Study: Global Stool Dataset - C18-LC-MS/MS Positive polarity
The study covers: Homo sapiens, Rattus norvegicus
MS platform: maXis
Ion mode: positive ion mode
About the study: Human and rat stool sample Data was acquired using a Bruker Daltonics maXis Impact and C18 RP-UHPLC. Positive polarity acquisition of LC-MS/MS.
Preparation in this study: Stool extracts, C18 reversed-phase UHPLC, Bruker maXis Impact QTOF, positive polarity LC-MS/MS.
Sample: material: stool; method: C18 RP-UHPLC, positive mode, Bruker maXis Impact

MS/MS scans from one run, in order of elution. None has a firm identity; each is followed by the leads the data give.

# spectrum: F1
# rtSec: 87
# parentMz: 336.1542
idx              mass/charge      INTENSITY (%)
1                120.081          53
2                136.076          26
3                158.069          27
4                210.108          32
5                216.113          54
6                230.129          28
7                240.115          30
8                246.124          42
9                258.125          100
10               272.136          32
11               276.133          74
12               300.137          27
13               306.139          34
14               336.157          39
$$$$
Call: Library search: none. Formula: undetermined. Mass differences fit C2H4O2 to 276.133, CH2O2 + H2O to 272.136. Small ions: 120.081 C8H10N+. Often a marker: 120.081 (phenylalanine immonium); isomers are possible.

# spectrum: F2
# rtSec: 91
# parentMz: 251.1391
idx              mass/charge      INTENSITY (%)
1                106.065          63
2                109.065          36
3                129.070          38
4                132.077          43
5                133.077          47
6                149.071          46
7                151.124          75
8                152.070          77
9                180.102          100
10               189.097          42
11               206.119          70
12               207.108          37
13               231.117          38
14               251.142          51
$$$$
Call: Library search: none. Formula: undetermined. Small ions: 129.070 C10H9+, 106.065 C7H8N+.

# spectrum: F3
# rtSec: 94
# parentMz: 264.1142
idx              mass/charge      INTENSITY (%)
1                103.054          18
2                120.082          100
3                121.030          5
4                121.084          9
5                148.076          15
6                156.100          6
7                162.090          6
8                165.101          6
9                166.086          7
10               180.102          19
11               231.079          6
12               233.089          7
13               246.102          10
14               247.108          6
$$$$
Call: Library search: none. Candidate ion formulas, none certain: C14H19NO2P+, score 0.87. The first would be C14H18NO2P as [M+H]+. Small ions: 120.082 C8H10N+, 103.054 C8H7+. Often a marker: 120.082 (phenylalanine immonium); isomers are possible.

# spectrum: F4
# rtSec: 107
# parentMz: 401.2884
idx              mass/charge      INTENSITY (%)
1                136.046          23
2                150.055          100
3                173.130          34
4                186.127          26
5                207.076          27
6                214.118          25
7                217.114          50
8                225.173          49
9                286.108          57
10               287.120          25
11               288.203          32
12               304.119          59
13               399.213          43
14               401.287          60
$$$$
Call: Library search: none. Formula: undetermined.

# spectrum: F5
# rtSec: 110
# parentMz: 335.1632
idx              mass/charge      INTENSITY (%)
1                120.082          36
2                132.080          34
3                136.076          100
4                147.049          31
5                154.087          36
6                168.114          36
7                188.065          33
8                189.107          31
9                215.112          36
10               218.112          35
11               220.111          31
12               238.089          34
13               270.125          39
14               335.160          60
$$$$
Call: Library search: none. Formula: undetermined. Mass differences fit C6H10O4 to 189.107. Small ions: 154.087 C8H12NO2+.

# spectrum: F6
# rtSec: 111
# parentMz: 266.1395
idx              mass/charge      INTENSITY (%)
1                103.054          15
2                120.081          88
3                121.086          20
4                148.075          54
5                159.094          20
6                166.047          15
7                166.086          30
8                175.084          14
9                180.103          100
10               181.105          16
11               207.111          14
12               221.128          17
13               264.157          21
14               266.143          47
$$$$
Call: Ion formula probably C14H20NO4+. Estimated probability 0.62.
Assigned peaks: m/z 180.103 C10H14NO2+ | m/z 166.086 C9H12NO2+ | m/z 148.075 C9H10NO+ | m/z 120.081 C8H10N+ | m/z 103.054 C8H7+

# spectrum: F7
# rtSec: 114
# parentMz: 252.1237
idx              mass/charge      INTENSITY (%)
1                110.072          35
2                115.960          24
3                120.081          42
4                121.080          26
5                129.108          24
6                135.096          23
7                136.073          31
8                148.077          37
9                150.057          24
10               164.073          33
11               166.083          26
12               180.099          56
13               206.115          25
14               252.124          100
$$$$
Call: Ion formula probably C13H18NO4+. A better scan would help confirm this. Much of the strong signal is not assigned to this ion.

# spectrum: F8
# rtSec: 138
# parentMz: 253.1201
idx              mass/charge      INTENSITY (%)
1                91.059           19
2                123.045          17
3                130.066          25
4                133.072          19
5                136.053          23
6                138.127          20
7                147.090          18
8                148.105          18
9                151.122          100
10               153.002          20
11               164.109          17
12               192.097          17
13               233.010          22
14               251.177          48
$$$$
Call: Ion formula probably C12H17N2O4+. A better scan would help confirm this. Much of the strong signal is not assigned to this ion.

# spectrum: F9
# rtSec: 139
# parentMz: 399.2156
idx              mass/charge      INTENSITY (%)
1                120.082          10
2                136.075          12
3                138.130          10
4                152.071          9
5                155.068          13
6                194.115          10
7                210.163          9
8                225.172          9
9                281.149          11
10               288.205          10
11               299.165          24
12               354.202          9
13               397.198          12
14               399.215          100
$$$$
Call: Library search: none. Formula: undetermined. Small ions: 152.071 C8H10NO2+, 120.082 C8H10N+. Often a marker: 120.082 (phenylalanine immonium); isomers are possible.

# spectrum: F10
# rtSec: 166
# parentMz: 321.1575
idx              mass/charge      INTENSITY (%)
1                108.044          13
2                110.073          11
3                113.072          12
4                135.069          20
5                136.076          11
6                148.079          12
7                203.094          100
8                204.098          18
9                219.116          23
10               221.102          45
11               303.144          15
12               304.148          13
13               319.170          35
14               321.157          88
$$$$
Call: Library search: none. Formula: undetermined. Small ions: 113.072 C5H9N2O+.

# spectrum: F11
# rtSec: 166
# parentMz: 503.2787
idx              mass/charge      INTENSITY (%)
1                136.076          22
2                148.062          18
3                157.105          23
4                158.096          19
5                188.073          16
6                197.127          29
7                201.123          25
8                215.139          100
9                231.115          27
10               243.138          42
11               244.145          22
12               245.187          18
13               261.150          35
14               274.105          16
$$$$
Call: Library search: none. Candidate ion formulas, none certain: C24H43N2O7S+, score 0.09. Small ions: 158.096 C11H12N+.

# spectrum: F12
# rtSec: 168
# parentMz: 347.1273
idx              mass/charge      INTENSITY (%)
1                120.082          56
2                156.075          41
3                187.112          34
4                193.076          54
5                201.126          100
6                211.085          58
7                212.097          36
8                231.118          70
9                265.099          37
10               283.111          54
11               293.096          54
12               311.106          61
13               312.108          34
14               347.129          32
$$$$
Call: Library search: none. Formula: undetermined. Mass differences fit 2 H2O to 311.106, 3 H2O to 293.096, CH2O2 + H2O to 283.111.

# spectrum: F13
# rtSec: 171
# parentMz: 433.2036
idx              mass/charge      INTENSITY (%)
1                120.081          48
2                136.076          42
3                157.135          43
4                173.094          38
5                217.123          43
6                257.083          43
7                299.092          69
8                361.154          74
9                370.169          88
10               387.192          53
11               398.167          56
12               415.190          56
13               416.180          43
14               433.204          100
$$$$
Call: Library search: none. Candidate ion formulas, none certain: C25H26FN4O2+, score 0.27. Mass differences fit H2O + NH3 to 398.167. Small ions: 120.081 C8H10N+. Often a marker: 120.081 (phenylalanine immonium); isomers are possible.

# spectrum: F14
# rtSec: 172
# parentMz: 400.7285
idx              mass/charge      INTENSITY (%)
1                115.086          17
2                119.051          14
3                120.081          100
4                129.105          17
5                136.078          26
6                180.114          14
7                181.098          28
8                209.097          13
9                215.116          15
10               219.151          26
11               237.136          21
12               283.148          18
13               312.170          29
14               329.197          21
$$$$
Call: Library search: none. Formula: undetermined. Small ions: 120.081 C8H10N+, 115.086 C5H11N2O+. Often a marker: 120.081 (phenylalanine immonium); isomers are possible.

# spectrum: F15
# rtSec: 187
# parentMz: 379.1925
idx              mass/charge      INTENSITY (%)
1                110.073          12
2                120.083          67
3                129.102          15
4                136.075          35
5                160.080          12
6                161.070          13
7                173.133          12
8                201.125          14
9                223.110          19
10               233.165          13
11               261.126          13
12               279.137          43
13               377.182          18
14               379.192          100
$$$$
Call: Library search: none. Formula: undetermined. Small ions: 173.133 C13H17+.

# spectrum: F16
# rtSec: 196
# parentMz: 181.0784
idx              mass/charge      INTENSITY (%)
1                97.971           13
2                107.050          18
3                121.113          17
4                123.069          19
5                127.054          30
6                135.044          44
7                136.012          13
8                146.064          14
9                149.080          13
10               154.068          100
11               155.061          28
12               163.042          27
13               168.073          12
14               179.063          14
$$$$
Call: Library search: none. Formula: undetermined. Mass differences fit HCN to 154.068.

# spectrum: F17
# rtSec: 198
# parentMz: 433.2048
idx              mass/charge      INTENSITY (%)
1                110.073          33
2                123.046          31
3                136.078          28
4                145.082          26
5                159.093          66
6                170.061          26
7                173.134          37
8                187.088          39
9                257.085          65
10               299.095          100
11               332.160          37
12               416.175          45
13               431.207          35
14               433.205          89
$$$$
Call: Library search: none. Formula: undetermined. Mass differences fit NH3 to 416.175.

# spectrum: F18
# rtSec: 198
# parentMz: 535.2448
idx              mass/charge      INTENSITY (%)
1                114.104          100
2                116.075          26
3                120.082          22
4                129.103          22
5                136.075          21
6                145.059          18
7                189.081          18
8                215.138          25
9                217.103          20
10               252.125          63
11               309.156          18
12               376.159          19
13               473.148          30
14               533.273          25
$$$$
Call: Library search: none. Formula: undetermined. Small ions: 145.059 C5H9N2O3+, 129.103 C6H13N2O+.

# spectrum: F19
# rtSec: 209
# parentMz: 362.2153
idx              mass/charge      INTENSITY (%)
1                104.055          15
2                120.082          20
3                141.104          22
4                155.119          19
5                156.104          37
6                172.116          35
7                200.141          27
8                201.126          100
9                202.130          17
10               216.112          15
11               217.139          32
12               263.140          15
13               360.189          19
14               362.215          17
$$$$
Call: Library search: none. Formula: undetermined.

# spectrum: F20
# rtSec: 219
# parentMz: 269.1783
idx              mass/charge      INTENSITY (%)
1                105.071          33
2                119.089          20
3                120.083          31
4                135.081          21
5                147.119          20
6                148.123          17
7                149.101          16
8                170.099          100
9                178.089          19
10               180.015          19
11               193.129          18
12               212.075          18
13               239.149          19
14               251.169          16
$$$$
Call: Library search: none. Formula: undetermined.

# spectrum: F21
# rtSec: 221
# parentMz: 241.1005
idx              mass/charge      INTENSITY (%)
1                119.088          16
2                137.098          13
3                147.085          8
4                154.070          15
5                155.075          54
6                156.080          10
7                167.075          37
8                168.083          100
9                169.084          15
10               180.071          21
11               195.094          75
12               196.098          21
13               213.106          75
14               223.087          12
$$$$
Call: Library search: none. Candidate ion formulas, none certain: C11H17N2O2S+, score 0.88. The first would be C11H16N2O2S as [M+H]+. Under C11H17N2O2S+: assigned ions: 213.106 C10H17N2OS+, 195.094 C10H15N2S+, 168.083 C9H14NS+. Mass differences fit CO to 213.106, CH2O2 to 195.094.

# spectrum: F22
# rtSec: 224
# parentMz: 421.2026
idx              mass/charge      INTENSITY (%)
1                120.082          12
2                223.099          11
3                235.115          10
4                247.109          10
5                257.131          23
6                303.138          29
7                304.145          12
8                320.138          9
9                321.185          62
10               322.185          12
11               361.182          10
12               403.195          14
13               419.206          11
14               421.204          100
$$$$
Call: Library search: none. Formula: undetermined. Mass differences fit C2H4O2 to 361.182.

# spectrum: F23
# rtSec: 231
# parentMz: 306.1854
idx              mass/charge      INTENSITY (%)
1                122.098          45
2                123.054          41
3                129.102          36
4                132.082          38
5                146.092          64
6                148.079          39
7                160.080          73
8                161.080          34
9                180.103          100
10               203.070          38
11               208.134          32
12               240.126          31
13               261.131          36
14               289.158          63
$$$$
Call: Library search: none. Formula: undetermined. Mass differences fit NH3 to 289.158.

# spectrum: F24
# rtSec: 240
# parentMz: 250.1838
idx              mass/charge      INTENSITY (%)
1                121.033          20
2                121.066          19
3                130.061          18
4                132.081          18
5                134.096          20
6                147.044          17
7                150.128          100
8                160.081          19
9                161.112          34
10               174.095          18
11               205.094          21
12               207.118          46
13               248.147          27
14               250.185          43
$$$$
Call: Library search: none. Formula: undetermined.

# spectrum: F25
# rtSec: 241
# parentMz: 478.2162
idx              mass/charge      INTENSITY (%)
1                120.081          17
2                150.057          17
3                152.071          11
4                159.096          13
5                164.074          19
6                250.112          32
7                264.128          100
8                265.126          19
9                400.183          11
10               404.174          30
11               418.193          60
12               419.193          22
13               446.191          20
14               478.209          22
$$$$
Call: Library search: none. Formula: undetermined. Mass differences fit CH4O to 446.191, C2H4O2 to 418.193. Small ions: 120.081 C8H10N+. Often a marker: 120.081 (phenylalanine immonium); isomers are possible.

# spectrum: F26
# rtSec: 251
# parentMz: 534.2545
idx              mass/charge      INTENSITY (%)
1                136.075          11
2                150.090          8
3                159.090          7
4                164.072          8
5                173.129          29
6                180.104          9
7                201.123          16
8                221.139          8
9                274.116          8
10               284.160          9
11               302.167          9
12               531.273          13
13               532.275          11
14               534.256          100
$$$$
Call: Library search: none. Formula: undetermined.

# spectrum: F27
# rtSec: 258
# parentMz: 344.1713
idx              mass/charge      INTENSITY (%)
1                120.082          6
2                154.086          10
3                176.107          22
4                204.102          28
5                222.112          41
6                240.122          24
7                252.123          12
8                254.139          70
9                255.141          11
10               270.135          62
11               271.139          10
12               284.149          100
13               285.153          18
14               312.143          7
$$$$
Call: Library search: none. Candidate ion formulas, none certain: C16H26NO7+, score 0.51. The first would be C16H22O7 as [M+NH4]+. Under C16H26NO7+: fragments: 312.143 C15H22NO6+, 284.149 C14H22NO5+, 270.135 C13H20NO5+, 254.139 C13H20NO4+, 252.123 C13H18NO4+, 240.122 C12H18NO4+, 222.112 C12H16NO3+, 176.107 C11H14NO+, 154.086 C8H12NO2+. Mass differences fit C2H4O2 to 284.149.

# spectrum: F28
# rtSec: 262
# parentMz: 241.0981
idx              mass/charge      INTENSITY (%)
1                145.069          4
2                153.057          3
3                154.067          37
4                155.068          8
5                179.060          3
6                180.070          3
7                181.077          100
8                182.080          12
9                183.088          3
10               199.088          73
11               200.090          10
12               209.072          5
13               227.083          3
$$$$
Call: Ion formula probably C14H13N2O2+. A better scan would help confirm this.

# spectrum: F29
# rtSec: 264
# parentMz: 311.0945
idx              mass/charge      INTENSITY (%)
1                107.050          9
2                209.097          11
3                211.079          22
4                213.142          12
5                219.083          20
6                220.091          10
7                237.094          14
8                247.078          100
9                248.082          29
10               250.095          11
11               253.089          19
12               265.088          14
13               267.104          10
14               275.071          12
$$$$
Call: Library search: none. Formula: undetermined. Mass differences fit 2 H2O to 275.071, CH2O2 to 265.088, CH2O2 + H2O to 247.078, C2H2O3 to 237.094.
